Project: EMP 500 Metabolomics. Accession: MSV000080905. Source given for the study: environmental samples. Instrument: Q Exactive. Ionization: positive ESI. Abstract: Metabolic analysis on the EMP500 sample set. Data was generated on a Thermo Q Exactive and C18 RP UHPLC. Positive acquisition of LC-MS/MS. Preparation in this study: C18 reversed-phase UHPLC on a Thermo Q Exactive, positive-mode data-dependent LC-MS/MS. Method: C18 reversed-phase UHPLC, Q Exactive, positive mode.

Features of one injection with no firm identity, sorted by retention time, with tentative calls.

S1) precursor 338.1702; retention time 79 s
338.1702[100] = C16H24N3O5+ precursor;265.1544[57] = C14H21N2O3+ loss of C2H3NO2;84.0808[9] = C5H10N+
95.0603[6] = C5H7N2+;294.1812[6] = C15H24N3O3+ loss of CO2;70.0654[6] = C4H8N+
86.0966[6] = C5H12N+;247.1427[5] = C14H19N2O2+ loss of C2H5NO3;71.0857[4] = C5H11+
168.0767[4] = C7H10N3O2+;266.1580[4];116.0706[4] = C5H10NO2+
148.1119[3] = C10H14N+;180.0762[3] = C8H10N3O2+;72.0809[3] = C4H10N+
Tentative composition C16H24N3O5+.

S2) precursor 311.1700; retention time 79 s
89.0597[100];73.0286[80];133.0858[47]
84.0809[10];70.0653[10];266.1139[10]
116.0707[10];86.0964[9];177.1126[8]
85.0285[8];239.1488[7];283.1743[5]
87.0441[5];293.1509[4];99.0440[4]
Small ions: 116.0707 C5H10NO2+, 89.0597 C4H9O2+, 86.0964 C5H12N+, 85.0285 C4H5O2+, 84.0809 C5H10N+, 73.0286 C3H5O2+, 70.0653 C4H8N+. Often a marker: 89.0597 (polyethylene glycol unit); isomers are possible. No formula scored well. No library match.

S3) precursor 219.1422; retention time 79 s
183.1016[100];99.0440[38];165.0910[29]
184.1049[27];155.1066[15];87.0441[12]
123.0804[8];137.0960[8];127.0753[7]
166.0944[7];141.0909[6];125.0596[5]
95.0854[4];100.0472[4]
Likely formula C10H16O4 ([M+NH4]+, ion C10H20NO4+). What was isolated is the M+1 isotope of that ion.

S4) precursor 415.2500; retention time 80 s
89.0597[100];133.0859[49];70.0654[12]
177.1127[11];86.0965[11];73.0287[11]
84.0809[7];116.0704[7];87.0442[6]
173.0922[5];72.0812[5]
Small ions: 116.0704 C5H10NO2+, 89.0597 C4H9O2+, 87.0442 C4H7O2+, 86.0965 C5H12N+, 84.0809 C5H10N+, 73.0287 C3H5O2+, 70.0654 C4H8N+. Often a marker: 89.0597 (polyethylene glycol unit); isomers are possible. No formula scored well. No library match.

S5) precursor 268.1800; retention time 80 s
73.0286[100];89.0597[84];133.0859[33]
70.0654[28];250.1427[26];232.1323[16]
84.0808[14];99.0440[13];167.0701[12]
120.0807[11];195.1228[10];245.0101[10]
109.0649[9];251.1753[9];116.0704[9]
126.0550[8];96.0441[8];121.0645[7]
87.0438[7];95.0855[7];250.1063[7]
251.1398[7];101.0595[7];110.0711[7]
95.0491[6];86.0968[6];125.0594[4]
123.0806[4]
Small ions: 120.0807 C8H10N+, 95.0855 C7H11+, 89.0597 C4H9O2+, 86.0968 C5H12N+, 84.0808 C5H10N+, 70.0654 C4H8N+. Often a marker: 89.0597 (polyethylene glycol unit), 70.0654 (proline immonium); isomers are possible. No formula scored well. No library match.

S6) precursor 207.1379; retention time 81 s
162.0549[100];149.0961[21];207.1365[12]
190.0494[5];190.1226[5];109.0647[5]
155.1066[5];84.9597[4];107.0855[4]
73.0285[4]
Ion formula C13H19O2+; adduct and structure open. Some main peaks are unassigned, so the spectrum may be mixed.

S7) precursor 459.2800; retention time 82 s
89.0597[100] = C4H9O2+;133.0859[58] = C6H13O3+;177.1118[11] = C8H17O4+
87.0441[9] = C4H7O2+;70.0655[9];73.0286[9] = C3H5O2+
84.0808[8];116.0704[8];86.0964[8]
72.0811[4];191.1175[4]
Tentatively decaethylene glycol, OCCOCCOCCOCCOCCOCCOCCOCCOCCOCCO (C20H42O11, [M+H]+). Class: Organooxygen compounds.
Candidates for C20H42O11 [M+H]+, with the chance of each: 0.65 decaethylene glycol, OCCOCCOCCOCCOCCOCCOCCOCCOCCOCCO; 0.35 other

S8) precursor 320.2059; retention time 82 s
303.1405[100];84.0809[67];70.0654[47]
86.0965[44];188.0556[39];320.2035[36] = C15H30NO6+ precursor
184.1331[33] = C10H18NO2+;302.1589[30];284.1487[30]
111.0803[29] = C7H11O+;128.0705[27];99.0440[25] = C5H7O2+
130.0863[25];267.1218[24];116.0707[22]
85.0284[22] = C4H5O2+;138.1277[21];123.0803[21] = C8H11O+
95.0491[20] = C6H7O+;95.0856[19] = C7H11+;221.1168[17] = C13H17O3+ loss of C2H13NO3
120.0810[12];188.1282[11] = C9H18NO3+;71.0494[11] = C4H7O+
125.0592[11] = C7H9O2+;257.1375[11] = C13H21O5+ loss of C2H9NO;72.0809[11]
101.0596[10] = C5H9O2+;97.0285[10] = C5H5O2+;83.0493[10] = C5H7O+
107.0491[10] = C7H7O+;81.0700[10] = C6H9+;55.0546[9] = C4H7+
110.0712[9];97.0648[9] = C6H9O+;85.0648[9] = C5H9O+
Tentative composition C15H30NO6+. A better scan would help confirm this.
